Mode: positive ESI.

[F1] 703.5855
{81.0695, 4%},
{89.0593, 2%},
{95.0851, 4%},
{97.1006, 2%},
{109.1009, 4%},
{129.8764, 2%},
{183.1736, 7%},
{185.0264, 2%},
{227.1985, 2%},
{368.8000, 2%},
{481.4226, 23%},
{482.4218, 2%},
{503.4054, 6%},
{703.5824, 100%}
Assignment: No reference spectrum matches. No formula scored well. By mass alone: 109.1009 C8H13+, 97.1006 C7H13+, 95.0851 C7H11+, 89.0593 C4H9O2+, 81.0695 C6H9+. It comes off at 13.6 min.

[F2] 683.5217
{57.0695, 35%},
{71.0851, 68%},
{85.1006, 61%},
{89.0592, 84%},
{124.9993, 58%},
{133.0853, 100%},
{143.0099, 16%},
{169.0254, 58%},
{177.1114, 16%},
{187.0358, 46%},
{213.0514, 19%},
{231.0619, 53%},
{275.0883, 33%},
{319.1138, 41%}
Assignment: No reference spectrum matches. Tentative formulas, best first: C36H76O9P+ (score 0.35, explains 97%). By mass alone: 133.0853 C6H13O3+, 89.0592 C4H9O2+, 85.1006 C6H13+, 71.0851 C5H11+, 57.0695 C4H9+. It comes off at 11.3 min.

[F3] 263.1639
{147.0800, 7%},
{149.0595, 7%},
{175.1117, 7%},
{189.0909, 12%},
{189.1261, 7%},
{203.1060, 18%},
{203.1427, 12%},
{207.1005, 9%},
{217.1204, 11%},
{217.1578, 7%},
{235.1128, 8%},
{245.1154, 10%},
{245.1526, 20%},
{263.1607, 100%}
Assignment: C16H23O3+; most likely C16H22O3 as [M+H]+. No structure assigned. It comes off at 7.0 min.

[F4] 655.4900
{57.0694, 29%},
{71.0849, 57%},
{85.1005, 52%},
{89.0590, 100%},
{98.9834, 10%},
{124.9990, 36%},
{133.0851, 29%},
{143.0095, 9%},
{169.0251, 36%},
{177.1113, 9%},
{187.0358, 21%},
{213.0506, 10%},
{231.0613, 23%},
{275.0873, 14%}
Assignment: Best ion formula, uncertain: C34H72O9P+. It comes off at 10.7 min.

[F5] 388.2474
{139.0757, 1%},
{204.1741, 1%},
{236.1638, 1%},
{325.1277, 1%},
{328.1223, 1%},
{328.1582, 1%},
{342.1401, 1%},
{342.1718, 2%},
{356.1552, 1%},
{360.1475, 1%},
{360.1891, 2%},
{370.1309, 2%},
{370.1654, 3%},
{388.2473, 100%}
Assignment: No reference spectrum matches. No formula scored well. It comes off at 4.5 min.

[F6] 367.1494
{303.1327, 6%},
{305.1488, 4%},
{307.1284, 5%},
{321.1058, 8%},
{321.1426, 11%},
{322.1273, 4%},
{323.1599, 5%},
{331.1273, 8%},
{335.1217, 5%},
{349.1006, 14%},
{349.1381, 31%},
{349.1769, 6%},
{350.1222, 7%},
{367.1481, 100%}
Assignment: Best ion formula, uncertain: C17H23N2O7+. The call may need more than this one scan. It comes off at 2.5 min.
Structure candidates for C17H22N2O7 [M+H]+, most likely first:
  Tryptophan 2-C-mannoside, NC(Cc1c(C2OC(CO)C(O)C(O)C2O)[nH]c2ccccc12)C(=O)O (0.38)
  O=C(O)C1Cc2c([nH]c3ccccc23)C(C(O)C(O)C(O)C(O)CO)N1 (0.06)
  1-beta-D-Glucopyranosyl-L-tryptophan, NC(Cc1cn(C2OC(CO)C(O)C(O)C2O)c2ccccc12)C(=O)O (0.04)
  other (0.52)

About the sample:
Source given for the study: environmental samples
MS platform: LTQ Orbitrap Elite
Material: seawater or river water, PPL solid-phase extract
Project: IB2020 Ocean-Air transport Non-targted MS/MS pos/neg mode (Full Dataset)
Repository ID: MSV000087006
